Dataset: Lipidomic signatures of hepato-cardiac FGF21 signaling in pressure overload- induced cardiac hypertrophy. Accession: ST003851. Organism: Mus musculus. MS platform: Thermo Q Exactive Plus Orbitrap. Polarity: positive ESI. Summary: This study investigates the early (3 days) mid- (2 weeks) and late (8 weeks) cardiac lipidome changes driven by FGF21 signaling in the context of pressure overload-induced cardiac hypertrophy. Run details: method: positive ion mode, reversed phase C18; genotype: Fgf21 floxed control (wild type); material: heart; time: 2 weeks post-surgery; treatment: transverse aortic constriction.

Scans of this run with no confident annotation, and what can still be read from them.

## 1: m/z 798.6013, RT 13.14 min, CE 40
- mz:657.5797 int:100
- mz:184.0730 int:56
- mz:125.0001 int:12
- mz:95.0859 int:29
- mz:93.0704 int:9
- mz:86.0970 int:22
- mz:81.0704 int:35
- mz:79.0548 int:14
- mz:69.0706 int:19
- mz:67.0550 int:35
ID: Ion formula C45H85NO8P+; adduct and structure open. Class: Glycerophospholipids.
Fragment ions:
m/z 67.0550 C5H7+
m/z 69.0706 C5H9+
m/z 79.0548 C6H7+
m/z 81.0704 C6H9+
m/z 86.0970 C5H12N+
m/z 93.0704 C7H9+
m/z 95.0859 C7H11+
m/z 125.0001 C2H6O4P+
m/z 184.0730 C5H15NO4P+

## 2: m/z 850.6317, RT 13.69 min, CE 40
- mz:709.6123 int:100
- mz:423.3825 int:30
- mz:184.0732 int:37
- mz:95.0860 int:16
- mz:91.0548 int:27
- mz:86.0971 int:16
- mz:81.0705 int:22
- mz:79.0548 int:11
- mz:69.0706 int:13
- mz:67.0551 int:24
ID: Ion formula C49H89NO8P+; adduct and structure open.
Fragment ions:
m/z 67.0551 C5H7+
m/z 69.0706 C5H9+
m/z 79.0548 C6H7+
m/z 81.0705 C6H9+
m/z 86.0971 C5H12N+
m/z 91.0548 C7H7+
m/z 95.0860 C7H11+
m/z 184.0732 C5H15NO4P+
m/z 423.3825 C27H51O3+

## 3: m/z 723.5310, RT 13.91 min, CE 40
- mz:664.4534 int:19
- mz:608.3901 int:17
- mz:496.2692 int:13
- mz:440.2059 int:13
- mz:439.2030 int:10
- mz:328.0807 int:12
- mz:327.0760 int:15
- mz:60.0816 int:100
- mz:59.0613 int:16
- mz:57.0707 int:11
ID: By mass alone: 60.0816 C3H10N+, 59.0613 C2H7N2+, 57.0707 C4H9+. No formula scored well. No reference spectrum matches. The spectrum may be mixed.

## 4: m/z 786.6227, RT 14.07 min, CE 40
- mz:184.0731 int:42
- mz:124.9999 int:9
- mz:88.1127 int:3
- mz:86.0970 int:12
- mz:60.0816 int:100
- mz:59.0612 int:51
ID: By mass alone: 86.0970 C5H12N+, 60.0816 C3H10N+, 59.0612 C2H7N2+. No formula scored well. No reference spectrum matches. The spectrum may be mixed.

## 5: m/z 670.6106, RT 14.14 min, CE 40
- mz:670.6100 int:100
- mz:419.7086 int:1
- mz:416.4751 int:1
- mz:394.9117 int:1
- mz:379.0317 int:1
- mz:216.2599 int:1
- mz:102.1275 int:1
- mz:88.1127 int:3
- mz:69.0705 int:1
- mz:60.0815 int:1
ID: Ion formula C42H81NNaO3+; adduct and structure open. Another ion of the same compound would help confirm this.

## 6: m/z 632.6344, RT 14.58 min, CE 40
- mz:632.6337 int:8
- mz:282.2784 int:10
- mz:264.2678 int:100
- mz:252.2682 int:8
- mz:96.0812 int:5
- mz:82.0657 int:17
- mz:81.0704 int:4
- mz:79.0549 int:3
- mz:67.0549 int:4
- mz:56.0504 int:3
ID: Ion formula C42H82NO2+; adduct and structure open.

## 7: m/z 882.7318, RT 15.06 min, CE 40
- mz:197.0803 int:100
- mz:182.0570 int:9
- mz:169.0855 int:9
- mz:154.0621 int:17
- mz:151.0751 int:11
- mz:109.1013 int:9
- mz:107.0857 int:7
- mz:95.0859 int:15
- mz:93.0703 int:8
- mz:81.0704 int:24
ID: [M+NH4]+ of C59H92O4, probably Ubiquinol, COc1c(O)c(C)c(CC=C(C)CCC=C(C)CCC=C(C)CCC=C(C)CCC=C(C)CCC=C(C)CCC=C(C)CCC=C(C)CCC=C(C)CCC=C(C)C)c(O)c1OC.
Candidates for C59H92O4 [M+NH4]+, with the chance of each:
Ubiquinol, COc1c(O)c(C)c(CC=C(C)CCC=C(C)CCC=C(C)CCC=C(C)CCC=C(C)CCC=C(C)CCC=C(C)CCC=C(C)CCC=C(C)CCC=C(C)C)c(O)c1OC 0.70
none of these 0.30
Fragment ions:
m/z 81.0704 C6H9+
m/z 93.0703 C7H9+
m/z 95.0859 C7H11+
m/z 107.0857 C8H11+
m/z 109.1013 C8H13+
m/z 151.0751 C9H11O2+
m/z 154.0621 C8H10O3+•
m/z 169.0855 C9H13O3+
m/z 197.0803 C10H13O4+ from *Cc1c(C)c(O)c(OC)c(OC)c1O

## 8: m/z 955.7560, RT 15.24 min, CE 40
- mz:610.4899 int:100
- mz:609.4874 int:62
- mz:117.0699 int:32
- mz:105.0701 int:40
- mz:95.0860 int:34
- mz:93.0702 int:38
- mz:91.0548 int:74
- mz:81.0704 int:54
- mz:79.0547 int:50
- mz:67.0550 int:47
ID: Ion formula C62H100NO6+; adduct and structure open. Class: Glycerolipids. What was isolated is the M+1 isotope of that ion.

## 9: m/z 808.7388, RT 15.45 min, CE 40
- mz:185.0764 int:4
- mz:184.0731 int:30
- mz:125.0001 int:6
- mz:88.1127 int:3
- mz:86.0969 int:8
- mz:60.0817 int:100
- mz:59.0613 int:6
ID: By mass alone: 86.0969 C5H12N+, 60.0817 C3H10N+, 59.0613 C2H7N2+. No formula scored well. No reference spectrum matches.

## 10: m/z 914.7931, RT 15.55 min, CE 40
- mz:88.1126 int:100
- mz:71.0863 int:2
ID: Tentative composition C58H106NO6+. What was isolated is the M+2 isotope of that ion. The spectrum may be mixed.

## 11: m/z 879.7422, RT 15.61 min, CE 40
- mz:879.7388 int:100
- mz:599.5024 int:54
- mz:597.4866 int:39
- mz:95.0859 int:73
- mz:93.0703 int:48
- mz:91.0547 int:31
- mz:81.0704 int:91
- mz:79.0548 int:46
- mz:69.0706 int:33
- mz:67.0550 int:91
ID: By mass alone: 95.0859 C7H11+, 93.0703 C7H9+, 91.0547 C7H7+, 81.0704 C6H9+, 79.0548 C6H7+, 69.0706 C5H9+, 67.0550 C5H7+. Commonly read as 91.0547 (benzyl or tropylium), though other structures fit. No formula scored well. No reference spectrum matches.

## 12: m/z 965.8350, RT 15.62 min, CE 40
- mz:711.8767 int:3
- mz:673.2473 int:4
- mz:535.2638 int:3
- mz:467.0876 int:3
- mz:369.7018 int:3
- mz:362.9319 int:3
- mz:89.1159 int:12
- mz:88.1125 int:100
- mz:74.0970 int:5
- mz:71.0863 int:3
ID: By mass alone: 88.1125 C5H14N+, 74.0970 C4H12N+. No formula scored well. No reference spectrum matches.

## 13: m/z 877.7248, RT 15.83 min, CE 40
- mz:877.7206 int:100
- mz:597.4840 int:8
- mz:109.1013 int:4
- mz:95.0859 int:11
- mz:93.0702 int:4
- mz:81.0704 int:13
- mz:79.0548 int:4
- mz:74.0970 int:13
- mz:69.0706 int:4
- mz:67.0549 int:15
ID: By mass alone: 109.1013 C8H13+, 95.0859 C7H11+, 93.0702 C7H9+, 81.0704 C6H9+, 79.0548 C6H7+, 74.0970 C4H12N+, 69.0706 C5H9+, 67.0549 C5H7+. No formula scored well. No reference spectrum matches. The spectrum may be mixed.

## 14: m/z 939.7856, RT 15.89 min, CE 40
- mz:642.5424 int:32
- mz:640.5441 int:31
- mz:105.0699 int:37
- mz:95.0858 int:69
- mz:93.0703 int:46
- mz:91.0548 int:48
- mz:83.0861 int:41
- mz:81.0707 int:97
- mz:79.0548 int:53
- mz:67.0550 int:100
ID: By mass alone: 105.0699 C8H9+, 95.0858 C7H11+, 93.0703 C7H9+, 91.0548 C7H7+, 83.0861 C6H11+, 81.0707 C6H9+, 79.0548 C6H7+, 67.0550 C5H7+. Commonly read as 91.0548 (benzyl or tropylium), though other structures fit. No formula scored well. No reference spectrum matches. The spectrum may be mixed.

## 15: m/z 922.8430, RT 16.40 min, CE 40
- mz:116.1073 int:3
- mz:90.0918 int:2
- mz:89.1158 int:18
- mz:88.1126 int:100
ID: Tentatively the lipid HexCer 51:0;O2 (C57H113NO8, [M+H-H2O]+). The spectrum may be mixed.
Fragment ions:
m/z 88.1126 C5H14N+

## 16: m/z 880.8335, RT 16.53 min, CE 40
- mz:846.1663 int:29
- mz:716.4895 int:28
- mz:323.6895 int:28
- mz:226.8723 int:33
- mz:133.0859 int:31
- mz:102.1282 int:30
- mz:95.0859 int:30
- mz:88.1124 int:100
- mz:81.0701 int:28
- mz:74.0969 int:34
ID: Tentative composition C55H110NO6+.
Fragment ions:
m/z 81.0701 C6H9+
m/z 95.0859 C7H11+

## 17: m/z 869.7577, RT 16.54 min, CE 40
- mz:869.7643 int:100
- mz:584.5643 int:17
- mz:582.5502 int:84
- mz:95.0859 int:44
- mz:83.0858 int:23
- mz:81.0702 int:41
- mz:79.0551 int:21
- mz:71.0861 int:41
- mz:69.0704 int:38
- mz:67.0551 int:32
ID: Ion formula C54H102NaO6+; adduct and structure open. Class: Glycerolipids. Another ion of the same compound would help confirm this. The spectrum may be mixed.
Fragment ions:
m/z 67.0551 C5H7+
m/z 69.0704 C5H9+
m/z 71.0861 C5H11+
m/z 79.0551 C6H7+
m/z 81.0702 C6H9+
m/z 83.0858 C6H11+
m/z 95.0859 C7H11+
m/z 869.7643 precursor

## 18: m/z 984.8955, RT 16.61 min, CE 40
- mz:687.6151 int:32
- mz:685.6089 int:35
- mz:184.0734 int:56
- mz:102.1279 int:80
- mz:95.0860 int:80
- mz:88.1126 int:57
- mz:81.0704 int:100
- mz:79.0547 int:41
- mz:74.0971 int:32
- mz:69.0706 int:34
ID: By mass alone: 102.1279 C6H16N+, 95.0860 C7H11+, 88.1126 C5H14N+, 81.0704 C6H9+, 79.0547 C6H7+, 74.0971 C4H12N+, 69.0706 C5H9+. No formula scored well. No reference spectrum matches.

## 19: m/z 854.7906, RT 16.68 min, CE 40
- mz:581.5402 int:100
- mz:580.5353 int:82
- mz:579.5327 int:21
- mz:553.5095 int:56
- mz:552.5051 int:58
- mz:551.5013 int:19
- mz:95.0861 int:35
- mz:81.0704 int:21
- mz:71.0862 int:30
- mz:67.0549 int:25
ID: By mass alone: 95.0861 C7H11+, 81.0704 C6H9+, 71.0862 C5H11+, 67.0549 C5H7+. No formula scored well. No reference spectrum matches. The spectrum may be mixed.

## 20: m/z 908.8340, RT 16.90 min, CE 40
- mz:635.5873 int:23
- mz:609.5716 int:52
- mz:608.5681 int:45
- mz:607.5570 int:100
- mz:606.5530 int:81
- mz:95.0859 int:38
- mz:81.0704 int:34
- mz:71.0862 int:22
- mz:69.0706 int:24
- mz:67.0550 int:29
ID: By mass alone: 95.0859 C7H11+, 81.0704 C6H9+, 71.0862 C5H11+, 69.0706 C5H9+, 67.0550 C5H7+. No formula scored well. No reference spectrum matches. The spectrum may be mixed.

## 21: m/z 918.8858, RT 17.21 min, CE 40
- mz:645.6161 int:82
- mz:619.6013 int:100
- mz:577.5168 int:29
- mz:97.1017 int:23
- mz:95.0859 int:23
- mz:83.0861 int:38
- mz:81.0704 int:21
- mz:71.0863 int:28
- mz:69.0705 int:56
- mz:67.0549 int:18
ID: C59H116NO5+; most likely C59H112O5 as [M+NH4]+. No structure assigned.
Fragment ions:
m/z 67.0549 C5H7+
m/z 69.0705 C5H9+
m/z 71.0863 C5H11+
m/z 81.0704 C6H9+
m/z 83.0861 C6H11+
m/z 95.0859 C7H11+
m/z 97.1017 C7H13+
m/z 619.6013 C41H79O3+

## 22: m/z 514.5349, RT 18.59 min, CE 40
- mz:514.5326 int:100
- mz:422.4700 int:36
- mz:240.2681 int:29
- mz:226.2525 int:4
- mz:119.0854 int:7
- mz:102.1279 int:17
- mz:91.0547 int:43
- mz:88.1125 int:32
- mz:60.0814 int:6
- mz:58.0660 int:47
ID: By mass alone: 119.0854 C9H11+, 102.1279 C6H16N+, 91.0547 C7H7+, 88.1125 C5H14N+, 60.0814 C3H10N+, 58.0660 C3H8N+. Commonly read as 91.0547 (benzyl or tropylium), though other structures fit. No formula scored well. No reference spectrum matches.

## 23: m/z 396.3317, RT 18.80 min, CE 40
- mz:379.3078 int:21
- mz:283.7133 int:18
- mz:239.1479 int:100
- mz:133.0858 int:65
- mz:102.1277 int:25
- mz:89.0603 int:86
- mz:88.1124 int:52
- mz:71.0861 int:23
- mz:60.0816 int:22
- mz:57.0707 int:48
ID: Ion formula C20H46NO6+; adduct and structure open. Class: Organooxygen compounds.
Fragment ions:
m/z 57.0707 C4H9+
m/z 71.0861 C5H11+
m/z 89.0603 C4H9O2+
m/z 133.0858 C6H13O3+
m/z 379.3078 C20H43O6+

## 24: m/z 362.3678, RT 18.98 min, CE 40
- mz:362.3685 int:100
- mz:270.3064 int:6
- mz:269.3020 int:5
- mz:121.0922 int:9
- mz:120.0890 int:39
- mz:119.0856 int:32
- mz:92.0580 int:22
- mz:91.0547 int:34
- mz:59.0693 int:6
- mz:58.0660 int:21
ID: By mass alone: 119.0856 C9H11+, 91.0547 C7H7+, 58.0660 C3H8N+. Commonly read as 91.0547 (benzyl or tropylium), though other structures fit. No formula scored well. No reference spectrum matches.

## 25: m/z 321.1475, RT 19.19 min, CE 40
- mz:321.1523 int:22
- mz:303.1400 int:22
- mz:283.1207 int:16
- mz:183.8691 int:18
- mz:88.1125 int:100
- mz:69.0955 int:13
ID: By mass alone: 88.1125 C5H14N+. Tentative formulas, best first: C13H25N2O5S+, score 0.25. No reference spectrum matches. The spectrum may be mixed.
